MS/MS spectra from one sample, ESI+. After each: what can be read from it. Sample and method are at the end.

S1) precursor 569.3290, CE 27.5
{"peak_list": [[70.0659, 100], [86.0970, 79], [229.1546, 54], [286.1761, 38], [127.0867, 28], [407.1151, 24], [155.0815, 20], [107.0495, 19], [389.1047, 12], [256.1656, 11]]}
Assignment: Low-mass fragments fit 155.0815 C7H11N2O2+, 127.0867 C6H11N2O+, 107.0495 C7H7O+, 86.0970 C5H12N+. No confident formula. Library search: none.

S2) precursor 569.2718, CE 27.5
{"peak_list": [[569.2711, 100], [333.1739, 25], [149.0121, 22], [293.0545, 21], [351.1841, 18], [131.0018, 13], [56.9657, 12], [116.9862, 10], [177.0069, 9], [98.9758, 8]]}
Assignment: No confident formula. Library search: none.

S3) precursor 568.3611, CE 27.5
{"peak_list": [[313.2737, 100, "C19H37O3+"], [62.0609, 26, "C2H8NO+"], [57.0707, 16, "C4H9+"], [95.0860, 15, "C7H11+"], [282.2794, 13, "C18H36NO+"], [71.0863, 13, "C5H11+"], [454.2947, 12, "C21H45NO7P+"], [81.0705, 11, "C6H9+"], [436.2802, 9], [97.0653, 9, "C6H9O+"]]}
Assignment: Tentative composition C27H55NO9P+.

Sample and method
Species named by the depositors: Cucurbita moschata
Mass spectrometer: Q Exactive
Project: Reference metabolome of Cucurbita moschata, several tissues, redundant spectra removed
